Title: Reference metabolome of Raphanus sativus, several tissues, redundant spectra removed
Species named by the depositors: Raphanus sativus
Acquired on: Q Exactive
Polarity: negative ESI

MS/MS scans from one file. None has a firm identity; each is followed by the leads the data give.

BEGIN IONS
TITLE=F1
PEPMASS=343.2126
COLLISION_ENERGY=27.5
343.2125 100 C18H31O6- (precursor)
229.1444 24 C12H21O4-
211.1341 13 C12H19O3-
171.1030 9 C9H15O3-
95.0503 8 C6H7O-
325.2019 7 C18H29O5- (H2O lost)
237.1500 5 C14H21O3-
96.9601 4
84.0218 4
85.0297 3 C4H5O2-
183.1387 3 C11H19O2-
209.1185 3 C12H17O3-
87.0453 2 C4H7O2-
113.0609 2 C6H9O2-
221.1179 2
249.1492 2
57.0343 2 C3H5O-
127.1128 2 C8H15O-
85.0659 2 C5H9O-
267.1606 2 C15H23O4- (C3H8O2 lost)
83.0503 2 C5H7O-
289.1808 2 C18H25O3- (3 H2O lost)
END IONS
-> A weak lead: FA 18:2;O4, C18H32O6, [M-H]-. (p = 0.50)

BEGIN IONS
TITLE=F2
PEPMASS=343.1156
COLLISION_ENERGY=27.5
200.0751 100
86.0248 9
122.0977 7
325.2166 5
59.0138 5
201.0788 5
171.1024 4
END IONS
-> Tentative formulas, best first: C15H23N2O3S2-, score 0.58. If C15H23N2O3S2-: fragments: 200.0751 C9H14NO2S-, 171.1024 C9H15O3-, 122.0977 C8H12N-, 86.0248 C3H4NO2-, 59.0138 C2H3O2-.

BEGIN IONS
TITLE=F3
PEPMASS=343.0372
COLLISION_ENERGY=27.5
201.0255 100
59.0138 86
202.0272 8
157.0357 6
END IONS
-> Small ions: 59.0138 C2H3O2-. Tentative formulas, best first: C14H10F3N2O3S-, score 0.37.

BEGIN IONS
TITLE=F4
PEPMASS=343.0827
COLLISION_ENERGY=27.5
96.9602 100
299.0926 82 C17H15O5- (CO2 lost)
240.0793 14 C15H12O3-•
256.0744 13 C15H12O4-•
284.0689 12 C16H12O5-•
300.0960 10
95.9525 9
153.0193 7 C7H5O4-
271.0978 7 C16H15O4- (C2O3 lost)
71.0138 7 C3H3O2-
171.1026 6
59.0139 6 C2H3O2-
211.0404 6 C13H7O3-
229.1443 5
65.0033 4 C4HO-
288.0642 4
END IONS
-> Tentative composition C18H15O7-. (p = 0.61)

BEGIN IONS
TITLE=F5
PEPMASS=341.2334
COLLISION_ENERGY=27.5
341.2333 100 C19H33O5- (precursor)
225.1498 18 C13H21O3-
171.1027 18 C9H15O3-
193.1234 13 C12H17O2-
97.0659 10 C6H9O-
243.1602 8 C13H23O4- (C6H10O lost)
84.0218 6
211.1338 4 C12H19O3-
69.0346 2 C4H5O-
183.1393 2 C11H19O2-
99.0454 2 C5H7O2-
226.1528 2
97.0297 1 C5H5O2-
71.0985 1
83.0504 1 C5H7O-
221.1189 1
125.0971 1 C8H13O-
137.0971 1 C9H13O-
194.1267 1
291.1960 1
59.0137 1 C2H3O2-
175.1133 1 C12H15O-
END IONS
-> A weak lead: FA 18:2;O3 methyl ester, C19H34O5, [M-H]-. (p = 0.57)

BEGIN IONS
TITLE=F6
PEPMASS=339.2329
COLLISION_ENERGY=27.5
163.1129 100 C11H15O-
339.2329 88 C23H31O2- (precursor)
164.1162 5
END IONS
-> Likely 2,2`-Methylenebis(6-tert-butyl-p-cresol), Cc1cc(Cc2cc(C)cc(C(C)(C)C)c2O)c(O)c(C(C)(C)C)c1 (C23H32O2, [M-H]-). Likely class: Benzene and substituted derivatives. (p = 0.88).
Possible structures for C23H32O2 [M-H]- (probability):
2,2`-Methylenebis(6-tert-butyl-p-cresol), Cc1cc(Cc2cc(C)cc(C(C)(C)C)c2O)c(O)c(C(C)(C)C)c1, p=88%
other, p=12%

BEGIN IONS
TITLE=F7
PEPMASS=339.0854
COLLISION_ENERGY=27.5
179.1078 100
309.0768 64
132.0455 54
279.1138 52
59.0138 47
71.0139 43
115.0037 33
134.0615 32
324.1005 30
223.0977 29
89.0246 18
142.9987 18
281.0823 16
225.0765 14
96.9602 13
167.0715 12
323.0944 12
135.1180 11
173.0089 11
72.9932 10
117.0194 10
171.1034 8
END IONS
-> Small ions: 171.1034 C9H15O3-, 142.9987 C5H3O5-, 135.1180 C10H15-, 132.0455 C8H6NO-, 117.0194 C4H5O4-, 115.0037 C4H3O4-, 89.0246 C3H5O3-, 72.9932 C2HO3-, 71.0139 C3H3O2-, 59.0138 C2H3O2-. Commonly read as 89.0246 (lactate), though other structures fit.

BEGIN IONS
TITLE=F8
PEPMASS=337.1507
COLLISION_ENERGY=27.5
59.0138 100 C2H3O2-
278.1036 13
END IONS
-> Ion C14H25O9-, likely [M-H]- of C14H26O9; structure open. (p = 0.81)

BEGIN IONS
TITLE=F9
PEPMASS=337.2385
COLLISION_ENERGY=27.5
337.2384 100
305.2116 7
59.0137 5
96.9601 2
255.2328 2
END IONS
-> Ion C20H33O4-, likely [M-H]- of C20H34O4; structure open.

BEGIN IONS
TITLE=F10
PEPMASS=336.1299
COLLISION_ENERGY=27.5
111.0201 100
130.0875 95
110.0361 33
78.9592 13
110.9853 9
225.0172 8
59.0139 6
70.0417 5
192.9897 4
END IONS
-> Small ions: 130.0875 C6H12NO2-, 111.0201 C4H3N2O2-, 110.0361 C4H4N3O-, 59.0139 C2H3O2-.

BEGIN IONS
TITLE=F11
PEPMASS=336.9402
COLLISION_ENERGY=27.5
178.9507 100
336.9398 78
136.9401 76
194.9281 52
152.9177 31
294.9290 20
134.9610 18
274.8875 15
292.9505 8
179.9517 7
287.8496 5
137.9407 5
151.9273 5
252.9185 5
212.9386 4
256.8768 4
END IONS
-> Reads as inorganic or metal-containing ion. (p = 0.80)

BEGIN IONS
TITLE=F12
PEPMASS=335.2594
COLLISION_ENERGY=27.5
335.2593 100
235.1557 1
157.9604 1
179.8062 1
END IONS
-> Tentative composition C21H35O3-.

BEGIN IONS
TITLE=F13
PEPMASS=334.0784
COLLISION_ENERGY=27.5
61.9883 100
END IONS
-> Tentative formulas, best first: C12H16NO10-, score 0.84.

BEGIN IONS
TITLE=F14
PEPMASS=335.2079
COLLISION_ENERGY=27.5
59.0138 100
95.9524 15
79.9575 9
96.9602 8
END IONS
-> Small ions: 59.0138 C2H3O2-. Tentative formulas, best first: C16H31O7-, score 0.42.

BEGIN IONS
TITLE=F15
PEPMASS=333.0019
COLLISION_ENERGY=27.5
216.9909 100 C8H6ClO5-
135.0455 98 C8H7O2-
179.0351 79 C9H7O4-
161.0246 65 C9H5O3-
72.9931 31 C2HO3-
170.9703 28 C3H4ClO6-
152.9597 27 C3H2ClO5-
115.0039 24 C4H3O4-
78.9591 22 CClO2-
133.0297 21 C8H5O2-
134.0377 20 C8H6O2-•
152.9960 17 C4H6ClO4-
71.0138 13 C3H3O2-
204.9912 11 C7H6ClO5-
241.0123 8
217.9944 5
133.0148 5 C4H5O5-
180.0388 5
END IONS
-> Tentative composition C12H10ClO9-. (p = 0.56)

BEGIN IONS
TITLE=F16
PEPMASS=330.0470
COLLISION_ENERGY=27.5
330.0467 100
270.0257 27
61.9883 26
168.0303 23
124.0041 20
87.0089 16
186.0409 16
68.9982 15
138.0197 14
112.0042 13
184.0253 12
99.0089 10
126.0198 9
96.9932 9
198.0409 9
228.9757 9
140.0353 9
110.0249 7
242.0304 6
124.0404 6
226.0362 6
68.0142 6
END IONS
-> Mass differences fit C2H4O2 to 270.0257. Tentative formulas, best first: C12H12NO10-, score 0.88. If C12H12NO10-: fragment formulas: 270.0257 C10H8NO8-, 242.0304 C9H8NO7-, 226.0362 C9H8NO6-, 198.0409 C8H8NO5-, 186.0409 C7H8NO5-, 184.0253 C7H6NO5-, 168.0303 C7H6NO4-, 140.0353 C6H6NO3-, 138.0197 C6H4NO3-, 126.0198 C5H4NO3-, 124.0404 C6H6NO2-, 112.0042 C4H2NO3-, 110.0249 C5H4NO2-, 99.0089 C4H3O3-, 96.9932 C4HO3-, 87.0089 C3H3O3-, 68.9982 C3HO2-, 68.0142 C3H2NO-.

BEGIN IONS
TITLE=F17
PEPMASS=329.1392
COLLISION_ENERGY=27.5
160.0530 100 C10H8O2-•
329.1409 100 C19H21O5- (precursor)
175.0765 73 C11H11O2-
159.0453 43 C10H7O2-
161.0608 41 C10H9O2-
177.0558 20 C10H9O3-
150.0324 19 C8H6O3-•
163.0401 19 C9H7O3-
285.1246 18
178.0637 17 C10H10O3-•
164.0480 16 C9H8O3-•
162.0555 15
158.0374 14 C10H6O2-•
121.0295 13 C7H5O2-
147.0451 12 C9H7O2-
193.0380 12
173.0608 11 C11H9O2-
134.0613 9
193.0869 8 C11H13O3-
161.0482 6
132.0457 5
122.0374 5
END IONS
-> Tentatively Imperanene, COc1cc(C=CC(CO)Cc2ccc(O)c(OC)c2)ccc1O or a related isomer (C19H22O5, [M-H]-). (p = 0.50).
Possible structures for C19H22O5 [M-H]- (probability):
Imperanene, COc1cc(C=CC(CO)Cc2ccc(O)c(OC)c2)ccc1O, p=35%
other, p=65%

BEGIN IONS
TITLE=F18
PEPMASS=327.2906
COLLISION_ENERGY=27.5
59.0139 100 C2H3O2-
327.2906 71 C20H39O3- (precursor)
END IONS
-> Ion C20H39O3-, likely [M-H]- of C20H40O3; structure open. (p = 0.87)

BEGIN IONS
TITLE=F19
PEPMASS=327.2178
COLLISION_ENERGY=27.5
229.1444 100 C12H21O4- (C6H10O lost)
199.1342 8 C11H19O3-
309.2073 7 C18H29O4- (H2O lost)
327.2173 7 C18H31O5- (precursor)
183.1395 7 C11H19O2-
211.1342 7 C12H19O3-
230.1479 7
155.1442 5 C10H19O-
END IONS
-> Ion C18H31O5-, likely [M-H]- of C18H32O5; structure open. Likely class: Fatty Acyls. (p = 0.99)

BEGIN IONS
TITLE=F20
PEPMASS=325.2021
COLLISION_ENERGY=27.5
201.1133 100 C10H17O4-
325.2019 93 C18H29O5- (precursor)
171.1026 88 C9H15O3-
185.1184 73 C10H17O3-
111.0816 54 C7H11O-
213.1135 33 C11H17O4-
197.1182 32 C11H17O3-
211.1336 31 C12H19O3-
263.2017 29 C17H27O2- (CH2O3 lost)
183.1389 29 C11H19O2-
123.0816 27 C8H11O-
59.0138 18 C2H3O2-
227.1291 18 C12H19O4- (C6H10O lost)
135.0817 16 C9H11O-
167.1076 14 C10H15O2-
71.0138 14 C3H3O2-
289.1805 14
155.1078 14 C9H15O2-
183.1025 13 C10H15O3-
113.0609 12 C6H9O2-
151.0034 12
127.1129 11 C8H15O-
END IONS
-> A weak lead: FA 18:3;O3, C18H30O5, [M-H]-. (p = 0.60)

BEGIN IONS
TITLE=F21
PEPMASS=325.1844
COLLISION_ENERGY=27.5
325.1842 100 C18H29O3S- (precursor)
183.0121 48 C8H7O3S-
184.0177 4
197.0277 3 C9H9O3S-
END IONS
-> Tentatively 4-dodecan-6-ylbenzenesulfonic acid, CCCCCCC(CCCCC)c1ccc(S(=O)(=O)O)cc1 or a related isomer (C18H30O3S, [M-H]-). Likely class: Benzene and substituted derivatives. (p = 0.52).
Possible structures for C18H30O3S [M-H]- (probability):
4-dodecan-3-ylbenzenesulfonic acid, CCCCCCCCCC(CC)c1ccc(S(=O)(=O)O)cc1, p=30%
4-dodecan-2-ylbenzenesulfonic acid, CCCCCCCCCCC(C)c1ccc(S(=O)(=O)O)cc1, p=9%
4-dodecan-6-ylbenzenesulfonic acid, CCCCCCC(CCCCC)c1ccc(S(=O)(=O)O)cc1, p=3%
4-(4,6,8-trimethylnonan-3-yl)benzenesulfonic acid, CCC(c1ccc(S(=O)(=O)O)cc1)C(C)CC(C)CC(C)C, p=3%
other, p=55%

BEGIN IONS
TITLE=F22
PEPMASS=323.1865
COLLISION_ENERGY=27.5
209.1182 100 C12H17O3-
323.1859 86 C18H27O5- (precursor)
237.1494 53 C14H21O3- (C4H6O2 lost)
95.0503 40 C6H7O-
305.1757 38 C18H25O4- (H2O lost)
113.0611 25 C6H9O2-
59.0139 25 C2H3O2-
287.1651 23 C18H23O3- (2 H2O lost)
97.0659 22 C6H9O-
125.0973 22 C8H13O-
83.0504 21 C5H7O-
71.0501 20 C4H7O-
265.1443 19 C15H21O4- (C3H6O lost)
109.0659 18 C7H9O-
57.0344 17 C3H5O-
185.1180 16 C10H17O3-
163.1130 15 C11H15O-
135.0808 15
83.0139 13 C4H3O2-
195.1021 12
81.0345 11 C5H5O-
181.1235 10 C11H17O2-
END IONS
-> A weak lead: FA 18:4;O3, C18H28O5, [M-H]-. (p = 0.50)
